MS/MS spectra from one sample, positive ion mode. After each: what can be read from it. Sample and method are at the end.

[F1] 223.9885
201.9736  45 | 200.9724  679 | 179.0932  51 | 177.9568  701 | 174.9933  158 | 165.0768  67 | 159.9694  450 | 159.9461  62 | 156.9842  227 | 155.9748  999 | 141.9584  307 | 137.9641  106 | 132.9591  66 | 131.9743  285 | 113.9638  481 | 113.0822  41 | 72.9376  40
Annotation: Reads as inorganic or metal-containing ion. RT = 7.9 min

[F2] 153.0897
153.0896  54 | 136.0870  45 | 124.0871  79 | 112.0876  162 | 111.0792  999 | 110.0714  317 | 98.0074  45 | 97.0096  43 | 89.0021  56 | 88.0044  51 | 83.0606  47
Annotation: Mass differences fit C2H2O to 111.0792. Small ions: 124.0871 C6H10N3+, 110.0714 C5H8N3+. Commonly read as 110.0714 (histidine immonium), though other structures fit. Formula: undetermined. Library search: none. RT = 8.0 min

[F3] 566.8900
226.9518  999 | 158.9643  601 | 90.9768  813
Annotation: Reads as inorganic or metal-containing ion. RT = 8.0 min

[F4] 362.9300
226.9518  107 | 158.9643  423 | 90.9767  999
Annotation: Likely salt cluster ion: C2H9O10SNa6+. RT = 8.0 min

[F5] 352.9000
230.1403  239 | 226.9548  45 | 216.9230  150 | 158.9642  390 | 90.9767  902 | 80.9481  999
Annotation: Reads as inorganic or metal-containing ion. RT = 8.1 min

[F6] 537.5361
299.3053  228 C18H39N2O+ | 283.2823  93 | 282.2787  999 C18H36NO+ | 281.2949  276 C18H37N2+
Annotation: [M+H]+ of C34H68N2O2; a weak lead is N-[2-(hexadecanoylamino)ethyl]hexadecanamide, CCCCCCCCCCCCCCCC(=O)NCCNC(=O)CCCCCCCCCCCCCCC or something close to it. Class: Fatty Acyls. RT = 8.1 min.
Candidates for C34H68N2O2 [M+H]+, with the chance of each: N-[2-(hexadecanoylamino)ethyl]hexadecanamide, CCCCCCCCCCCCCCCC(=O)NCCNC(=O)CCCCCCCCCCCCCCC 0.68; something else 0.32

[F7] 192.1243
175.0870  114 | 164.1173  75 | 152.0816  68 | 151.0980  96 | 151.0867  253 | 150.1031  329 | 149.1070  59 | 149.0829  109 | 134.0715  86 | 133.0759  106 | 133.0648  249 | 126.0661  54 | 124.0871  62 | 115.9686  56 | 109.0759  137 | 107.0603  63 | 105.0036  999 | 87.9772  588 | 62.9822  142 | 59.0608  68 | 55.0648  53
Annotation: Best ion formula, uncertain: C9H14N5+. This spectrum alone may not be enough to confirm it. RT = 8.1 min

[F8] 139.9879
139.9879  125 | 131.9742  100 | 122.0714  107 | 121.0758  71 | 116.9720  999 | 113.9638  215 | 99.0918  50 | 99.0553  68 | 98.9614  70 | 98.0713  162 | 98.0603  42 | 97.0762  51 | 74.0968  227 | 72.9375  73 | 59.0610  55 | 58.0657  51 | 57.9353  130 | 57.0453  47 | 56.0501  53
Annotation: Formula: undetermined. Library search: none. RT = 8.2 min

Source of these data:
Acquired on: Q Exactive
Preparation in this study: DDA LC-MS/MS on Q Exactive; plasma (NIST SRM 1950) alone or spiked with PEG or swab extract.
Sample: method: DDA, Q Exactive; material: polyethylene glycol; run type: standard
Study: KendrickMassFilter EvaluationDataset PUBLIC
